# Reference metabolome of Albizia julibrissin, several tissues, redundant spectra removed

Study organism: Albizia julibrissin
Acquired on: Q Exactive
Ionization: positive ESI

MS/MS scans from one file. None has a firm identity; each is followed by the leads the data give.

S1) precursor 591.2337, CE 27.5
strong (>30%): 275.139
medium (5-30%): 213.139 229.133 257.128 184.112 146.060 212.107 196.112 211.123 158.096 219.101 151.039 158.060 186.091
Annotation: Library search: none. Ranked ion formulas (unconfirmed): C32H35N2O9+ (100% of fragment height). By mass alone: 158.096 C11H12N+.

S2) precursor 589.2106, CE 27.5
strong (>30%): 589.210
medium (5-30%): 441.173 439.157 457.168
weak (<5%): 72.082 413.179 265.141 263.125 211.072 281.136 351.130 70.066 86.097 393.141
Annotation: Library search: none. No confident formula. Losses from the precursor: C5H8O4 to 457.168, C6H8O6 to 413.179.

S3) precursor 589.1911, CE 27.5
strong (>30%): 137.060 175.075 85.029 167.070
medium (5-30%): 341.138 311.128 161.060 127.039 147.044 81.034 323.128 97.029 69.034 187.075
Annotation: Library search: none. No confident formula. By mass alone: 167.070 C9H11O3+, 127.039 C6H7O3+, 97.029 C5H5O2+.

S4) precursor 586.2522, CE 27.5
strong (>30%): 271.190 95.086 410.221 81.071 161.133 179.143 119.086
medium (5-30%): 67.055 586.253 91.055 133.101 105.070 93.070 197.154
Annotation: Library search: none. No confident formula. Losses from the precursor: C6H8O6 to 410.221. By mass alone: 161.133 C12H17+, 133.101 C10H13+, 119.086 C9H11+, 105.070 C8H9+, 95.086 C7H11+, 93.070 C7H9+, 91.055 C7H7+. Often a marker: 91.055 (benzyl or tropylium); isomers are possible.

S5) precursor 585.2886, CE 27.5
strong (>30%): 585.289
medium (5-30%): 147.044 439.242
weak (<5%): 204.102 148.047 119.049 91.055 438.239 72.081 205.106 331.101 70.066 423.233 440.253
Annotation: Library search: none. No confident formula. By mass alone: 91.055 C7H7+. Often a marker: 91.055 (benzyl or tropylium); isomers are possible.

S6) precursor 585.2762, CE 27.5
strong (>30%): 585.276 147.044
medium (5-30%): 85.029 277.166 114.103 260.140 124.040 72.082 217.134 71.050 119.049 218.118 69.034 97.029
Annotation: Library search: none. Ranked ion formulas (unconfirmed): C26H41N4O11+ (72% of fragment height). By mass alone: 124.040 C6H6NO2+, 114.103 C5H12N3+, 97.029 C5H5O2+.

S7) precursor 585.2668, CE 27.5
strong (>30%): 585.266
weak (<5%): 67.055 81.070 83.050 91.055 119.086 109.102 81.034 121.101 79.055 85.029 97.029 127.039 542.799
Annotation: Tentative composition C30H42NaO10+.
Peaks: m/z 67.055 C5H7+ | m/z 79.055 C6H7+ | m/z 81.034 C5H5O+ | m/z 81.070 C6H9+ | m/z 83.050 C5H7O+ | m/z 85.029 C4H5O2+ | m/z 91.055 C7H7+ | m/z 97.029 C5H5O2+ | m/z 109.102 C8H13+ | m/z 119.086 C9H11+ | m/z 121.101 C9H13+ | m/z 127.039 C6H7O3+ | m/z 585.266 precursor

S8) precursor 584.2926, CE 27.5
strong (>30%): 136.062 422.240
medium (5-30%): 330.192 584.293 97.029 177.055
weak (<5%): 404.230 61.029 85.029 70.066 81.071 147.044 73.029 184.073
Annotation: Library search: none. Ranked ion formulas (unconfirmed): C26H42N5O10+ (76% of fragment height). Losses from the precursor: C6H10O5 to 422.240. By mass alone: 136.062 C5H6N5+, 97.029 C5H5O2+. Often a marker: 136.062 (protonated adenine); isomers are possible.

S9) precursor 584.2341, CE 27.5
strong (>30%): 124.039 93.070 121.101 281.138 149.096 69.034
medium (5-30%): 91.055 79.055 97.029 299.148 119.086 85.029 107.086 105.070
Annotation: Tentative composition C27H38NO13+.
Peaks: m/z 69.034 C4H5O+ | m/z 79.055 C6H7+ | m/z 85.029 C4H5O2+ | m/z 91.055 C7H7+ | m/z 93.070 C7H9+ | m/z 97.029 C5H5O2+ | m/z 105.070 C8H9+ | m/z 107.086 C8H11+ | m/z 119.086 C9H11+ | m/z 121.101 C9H13+ | m/z 124.039 C6H6NO2+ | m/z 149.096 C10H13O+ | m/z 281.138 C15H21O5+ | m/z 299.148 C15H23O6+

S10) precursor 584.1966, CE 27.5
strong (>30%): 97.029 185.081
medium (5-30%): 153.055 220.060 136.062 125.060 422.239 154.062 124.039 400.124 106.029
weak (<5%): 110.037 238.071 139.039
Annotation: Ion C26H34NO14+, likely [M+H]+ of C26H33NO14; structure open. Likely class: Organooxygen compounds.
Peaks: m/z 97.029 C5H5O2+ | m/z 106.029 C6H4NO+ | m/z 124.039 C6H6NO2+ | m/z 125.060 C7H9O2+ | m/z 153.055 C8H9O3+ | m/z 154.062 C8H10O3+• | m/z 185.081 C9H13O4+ | m/z 220.060 C11H10NO4+ | m/z 400.124 C17H22NO10+

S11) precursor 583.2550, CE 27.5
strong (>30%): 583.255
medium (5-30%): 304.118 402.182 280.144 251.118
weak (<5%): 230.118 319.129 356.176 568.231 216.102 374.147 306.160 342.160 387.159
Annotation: Tentative composition C33H35N4O6+.
Structure candidates for C33H34N4O6 [M+H]+, most likely first: C=CC1=C(C)C(=O)NC1=CC1=NC2=Cc3c(C)c(CCC(=O)O)c(C=C4NC(=O)C(C)=C4CCC(=O)O)n3CCC2=C1C (0.09) | CCC1c2cc3[nH]c4c(c5nc(cc6nc(cc([nH]2)C1C)C(C(C)=O)=C6C)C(C)C5CCC(=O)O)C(=O)OC(=O)c4c3C (0.06) | something else (0.85)
Peaks: m/z 216.102 C13H14NO2+ | m/z 230.118 C14H16NO2+ | m/z 251.118 C16H15N2O+ | m/z 280.144 C17H18N3O+ | m/z 304.118 C16H18NO5+ | m/z 306.160 C19H20N3O+ | m/z 319.129 C16H19N2O5+ | m/z 342.160 C22H20N3O+ | m/z 356.176 C23H22N3O+ | m/z 374.147 C19H22N2O6+• | m/z 387.159 C25H23O4+ | m/z 402.182 C24H24N3O3+ | m/z 568.231 C32H32N4O6+• | m/z 583.255 precursor

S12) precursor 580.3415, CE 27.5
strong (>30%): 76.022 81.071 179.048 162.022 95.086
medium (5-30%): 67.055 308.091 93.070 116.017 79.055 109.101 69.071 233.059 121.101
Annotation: Ion C30H50N3O6S+, likely [M+H]+ of C30H49N3O6S; structure open. Likely class: Carboxylic acids and derivatives.
Structure candidates for C30H49N3O6S [M+H]+, most likely first: CC(C)=CCCC(C)=CCCC(C)=CCCC(C)=CCSCC(NC(=O)CCC(N)C(=O)O)C(=O)NCC(=O)O (0.47) | CC(C)=CCCC(C)=CCCC(C)=CCCC(C)=CCNC(CCC(=O)NC(CS)C(=O)NCC(=O)O)C(=O)O (0.14) | something else (0.39)
Peaks: m/z 67.055 C5H7+ | m/z 69.071 C5H9+ | m/z 76.022 C2H6NS+ | m/z 79.055 C6H7+ | m/z 81.071 C6H9+ | m/z 93.070 C7H9+ | m/z 95.086 C7H11+ | m/z 109.101 C8H13+ | m/z 116.017 C4H6NOS+ | m/z 121.101 C9H13+ | m/z 162.022 C5H8NO3S+

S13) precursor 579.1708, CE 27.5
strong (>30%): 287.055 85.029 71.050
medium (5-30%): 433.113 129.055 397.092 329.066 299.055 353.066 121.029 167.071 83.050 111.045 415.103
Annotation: Ion C27H31O14+, likely [M+H]+ of C27H30O14; structure open. Likely class: Flavonoids.
Structure candidates for C27H30O14 [M+H]+, most likely first: CC1OC(OC2C(Oc3c(-c4ccc(O)cc4)oc4cc(O)cc(O)c4c3=O)OC(C)C(O)C2O)C(O)C(O)C1O (0.23) | CC1OC(OC2C(C)OC(Oc3c(-c4ccc(O)cc4)oc4cc(O)cc(O)c4c3=O)C(O)C2O)C(O)C(O)C1O (0.04) | CC1OC(OC2C(O)C(C)OC(Oc3c(-c4ccc(O)cc4)oc4cc(O)cc(O)c4c3=O)C2O)C(O)C(O)C1O (0.04) | something else (0.69)
Peaks: m/z 71.050 C4H7O+ | m/z 83.050 C5H7O+ | m/z 85.029 C4H5O2+ | m/z 111.045 C6H7O2+ | m/z 121.029 C7H5O2+ | m/z 129.055 C6H9O3+ | m/z 167.071 C9H11O3+ | m/z 287.055 C15H11O6+ | m/z 299.055 C16H11O6+ | m/z 329.066 C17H13O7+ | m/z 353.066 C19H13O7+ | m/z 397.092 C21H17O8+ | m/z 415.103 C21H19O9+ | m/z 433.113 C21H21O10+

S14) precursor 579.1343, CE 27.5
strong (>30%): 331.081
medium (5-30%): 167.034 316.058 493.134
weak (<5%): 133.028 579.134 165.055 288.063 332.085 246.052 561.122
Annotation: [M+H]+ of C26H26O15; a weak lead is tricin 7-(6-malonylglucoside), COc1cc(-c2cc(=O)c3c(O)cc(OC4OC(COC(=O)CC(=O)O)C(O)C(O)C4O)cc3o2)cc(OC)c1O or something close to it.
Peaks: m/z 133.028 C8H5O2+ | m/z 165.055 C9H9O3+ | m/z 167.034 C8H7O4+ | m/z 316.058 C16H12O7+• | m/z 331.081 C17H15O7+ | m/z 493.134 C23H25O12+ (C3H2O3 lost) | m/z 579.134 precursor

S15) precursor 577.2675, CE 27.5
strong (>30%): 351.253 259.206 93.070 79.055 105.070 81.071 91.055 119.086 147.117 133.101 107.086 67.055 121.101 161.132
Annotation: A weak lead: SQMG 18:4, C27H44O11S, [M+H]+.
Peaks: m/z 67.055 C5H7+ | m/z 79.055 C6H7+ | m/z 81.071 C6H9+ | m/z 91.055 C7H7+ | m/z 93.070 C7H9+ | m/z 105.070 C8H9+ | m/z 107.086 C8H11+ | m/z 119.086 C9H11+ | m/z 121.101 C9H13+ | m/z 133.101 C10H13+ | m/z 147.117 C11H15+ | m/z 161.132 C12H17+ | m/z 259.206 C18H27O+ | m/z 351.253 C21H35O4+

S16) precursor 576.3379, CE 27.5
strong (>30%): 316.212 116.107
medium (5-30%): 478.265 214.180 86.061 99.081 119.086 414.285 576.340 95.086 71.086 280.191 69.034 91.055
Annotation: Tentative composition C28H50NO11+.
Peaks: m/z 69.034 C4H5O+ | m/z 71.086 C5H11+ | m/z 86.061 C4H8NO+ | m/z 91.055 C7H7+ | m/z 95.086 C7H11+ | m/z 99.081 C6H11O+ | m/z 116.107 C6H14NO+ | m/z 119.086 C9H11+ | m/z 214.180 C12H24NO2+ | m/z 280.191 C16H26NO3+ | m/z 316.212 C16H30NO5+ | m/z 414.285 C22H40NO6+ | m/z 478.265 C22H40NO10+ (C6H10O lost) | m/z 576.340 precursor

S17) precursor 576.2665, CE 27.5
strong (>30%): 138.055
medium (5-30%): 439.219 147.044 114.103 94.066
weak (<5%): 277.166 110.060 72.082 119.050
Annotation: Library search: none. Ranked ion formulas (unconfirmed): C27H38N5O9+ (93% of fragment height). By mass alone: 138.055 C7H8NO2+, 114.103 C5H12N3+, 94.066 C6H8N+.

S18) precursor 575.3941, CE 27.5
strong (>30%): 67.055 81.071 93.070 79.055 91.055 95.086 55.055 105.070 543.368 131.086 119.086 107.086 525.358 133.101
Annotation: Ion C34H55O7+, likely [M+H]+ of C34H54O7; structure open.
Peaks: m/z 55.055 C4H7+ | m/z 67.055 C5H7+ | m/z 79.055 C6H7+ | m/z 81.071 C6H9+ | m/z 91.055 C7H7+ | m/z 93.070 C7H9+ | m/z 95.086 C7H11+ | m/z 105.070 C8H9+ | m/z 107.086 C8H11+ | m/z 119.086 C9H11+ | m/z 131.086 C10H11+ | m/z 133.101 C10H13+ | m/z 525.358 C33H49O5+ (CH6O2 lost) | m/z 543.368 C33H51O6+ (CH4O lost)

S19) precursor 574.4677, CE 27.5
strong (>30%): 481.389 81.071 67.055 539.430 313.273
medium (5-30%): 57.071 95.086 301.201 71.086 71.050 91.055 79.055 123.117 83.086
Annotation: Tentative composition C32H64NO7+.
Peaks: m/z 57.071 C4H9+ | m/z 67.055 C5H7+ | m/z 71.050 C4H7O+ | m/z 71.086 C5H11+ | m/z 79.055 C6H7+ | m/z 81.071 C6H9+ | m/z 83.086 C6H11+ | m/z 91.055 C7H7+ | m/z 95.086 C7H11+ | m/z 123.117 C9H15+ | m/z 301.201 C16H29O5+ | m/z 313.273 C19H37O3+ | m/z 481.389 C29H53O5+ (C3H11NO2 lost) | m/z 539.430 C32H59O6+ (H2O + NH3 lost)

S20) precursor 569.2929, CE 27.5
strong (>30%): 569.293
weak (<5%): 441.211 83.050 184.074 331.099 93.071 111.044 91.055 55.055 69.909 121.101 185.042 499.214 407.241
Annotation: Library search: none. No confident formula. Losses from the precursor: C6H10O5 to 407.241. By mass alone: 121.101 C9H13+, 111.044 C6H7O2+, 91.055 C7H7+, 83.050 C5H7O+. Often a marker: 91.055 (benzyl or tropylium); isomers are possible.

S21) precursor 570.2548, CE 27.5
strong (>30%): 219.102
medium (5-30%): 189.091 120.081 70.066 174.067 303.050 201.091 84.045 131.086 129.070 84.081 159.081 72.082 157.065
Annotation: [M+NH4]+ of C27H36O12; a weak lead is COc1cc2c(cc1O)C(c1cc(OC)c(O)c(OC)c1)C(CO)C(COC1OC(CO)C(O)C(O)C1O)C2 or something close to it. Likely class: Lignan glycosides.
Structure candidates for C27H36O12 [M+NH4]+, most likely first: 5'-Methoxyisolariciresinol 3alpha-O-beta-glucopyranoside, COc1cc2c(cc1O)C(c1cc(OC)c(O)c(OC)c1)C(COC1OC(CO)C(O)C(O)C1O)C(CO)C2 (0.07) | COc1cc2c(cc1O)C(c1cc(OC)c(O)c(OC)c1)C(CO)C(COC1OC(CO)C(O)C(O)C1O)C2 (0.06) | something else (0.87)
Peaks: m/z 129.070 C10H9+ | m/z 131.086 C10H11+ | m/z 157.065 C11H9O+ | m/z 159.081 C11H11O+ | m/z 174.067 C11H10O2+• | m/z 189.091 C12H13O2+ | m/z 201.091 C13H13O2+ | m/z 219.102 C13H15O3+ | m/z 303.050 C15H11O7+

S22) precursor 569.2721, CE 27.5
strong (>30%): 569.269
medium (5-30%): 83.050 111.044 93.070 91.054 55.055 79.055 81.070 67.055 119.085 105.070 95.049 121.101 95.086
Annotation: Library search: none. No confident formula. By mass alone: 121.101 C9H13+, 119.085 C9H11+, 111.044 C6H7O2+, 105.070 C8H9+, 95.086 C7H11+, 95.049 C6H7O+, 93.070 C7H9+, 91.054 C7H7+, 81.070 C6H9+, 79.055 C6H7+, 67.055 C5H7+. Often a marker: 91.054 (benzyl or tropylium); isomers are possible.

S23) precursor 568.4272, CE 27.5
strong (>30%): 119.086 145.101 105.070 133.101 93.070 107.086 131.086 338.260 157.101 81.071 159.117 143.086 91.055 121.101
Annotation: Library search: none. No confident formula. By mass alone: 159.117 C12H15+, 157.101 C12H13+, 145.101 C11H13+, 143.086 C11H11+, 133.101 C10H13+, 131.086 C10H11+, 121.101 C9H13+, 119.086 C9H11+, 107.086 C8H11+, 105.070 C8H9+, 93.070 C7H9+, 91.055 C7H7+. Often a marker: 91.055 (benzyl or tropylium); isomers are possible.

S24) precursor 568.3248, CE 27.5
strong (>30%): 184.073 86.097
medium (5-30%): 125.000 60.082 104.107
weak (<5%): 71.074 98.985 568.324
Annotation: A weak lead: PC 18:1;O2, C26H50NO10P, [M+H]+.
Peaks: m/z 60.082 C3H10N+ | m/z 86.097 C5H12N+ | m/z 104.107 C5H14NO+ | m/z 125.000 C2H6O4P+ | m/z 184.073 C5H15NO4P+ | m/z 568.324 precursor

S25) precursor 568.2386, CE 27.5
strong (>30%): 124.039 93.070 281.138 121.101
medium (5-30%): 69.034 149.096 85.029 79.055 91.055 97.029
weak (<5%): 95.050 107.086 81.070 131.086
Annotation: Tentative composition C27H38NO12+.
Peaks: m/z 69.034 C4H5O+ | m/z 79.055 C6H7+ | m/z 81.070 C6H9+ | m/z 85.029 C4H5O2+ | m/z 91.055 C7H7+ | m/z 93.070 C7H9+ | m/z 95.050 C6H7O+ | m/z 97.029 C5H5O2+ | m/z 107.086 C8H11+ | m/z 121.101 C9H13+ | m/z 124.039 C6H6NO2+ | m/z 131.086 C10H11+ | m/z 149.096 C10H13O+ | m/z 281.138 C15H21O5+

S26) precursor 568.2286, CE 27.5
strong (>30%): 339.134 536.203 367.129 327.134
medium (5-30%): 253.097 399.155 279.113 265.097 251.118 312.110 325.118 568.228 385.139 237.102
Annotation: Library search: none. Ranked ion formulas (unconfirmed): C29H34N3O9+ (100% of fragment height). Losses from the precursor: CH4O to 536.203.

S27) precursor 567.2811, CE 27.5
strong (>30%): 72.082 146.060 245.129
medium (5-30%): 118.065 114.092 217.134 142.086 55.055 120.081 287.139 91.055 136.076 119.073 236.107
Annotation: Ion C30H39N4O7+, likely [M+H]+ of C30H38N4O7; structure open.
Peaks: m/z 55.055 C4H7+ | m/z 72.082 C4H10N+ | m/z 91.055 C7H7+ | m/z 114.092 C6H12NO+ | m/z 118.065 C8H8N+ | m/z 120.081 C8H10N+ | m/z 136.076 C8H10NO+ | m/z 142.086 C7H12NO2+ | m/z 146.060 C9H8NO+ | m/z 217.134 C13H17N2O+ | m/z 236.107 C16H14NO+ | m/z 245.129 C14H17N2O2+ | m/z 287.139 C16H19N2O3+

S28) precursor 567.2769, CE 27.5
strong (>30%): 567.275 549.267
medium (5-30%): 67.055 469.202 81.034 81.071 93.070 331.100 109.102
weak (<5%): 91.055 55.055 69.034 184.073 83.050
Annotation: Ion C27H44NaO11+, likely [M+Na]+ of C27H44O11; structure open.
Peaks: m/z 55.055 C4H7+ | m/z 67.055 C5H7+ | m/z 69.034 C4H5O+ | m/z 81.034 C5H5O+ | m/z 81.071 C6H9+ | m/z 83.050 C5H7O+ | m/z 91.055 C7H7+ | m/z 93.070 C7H9+ | m/z 109.102 C8H13+ | m/z 184.073 C9H12O4+• | m/z 331.100 C12H20NaO9+ | m/z 549.267 C27H42NaO10+ (H2O lost) | m/z 567.275 precursor

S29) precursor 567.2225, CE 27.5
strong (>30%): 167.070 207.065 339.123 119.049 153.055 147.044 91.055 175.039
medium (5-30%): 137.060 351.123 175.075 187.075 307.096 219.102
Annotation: Tentative composition C31H35O10+.
Peaks: m/z 91.055 C7H7+ | m/z 119.049 C8H7O+ | m/z 137.060 C8H9O2+ | m/z 147.044 C9H7O2+ | m/z 153.055 C8H9O3+ | m/z 167.070 C9H11O3+ | m/z 175.039 C10H7O3+ | m/z 175.075 C11H11O2+ | m/z 187.075 C12H11O2+ | m/z 207.065 C11H11O4+ | m/z 219.102 C13H15O3+ | m/z 307.096 C19H15O4+ | m/z 339.123 C20H19O5+ | m/z 351.123 C21H19O5+
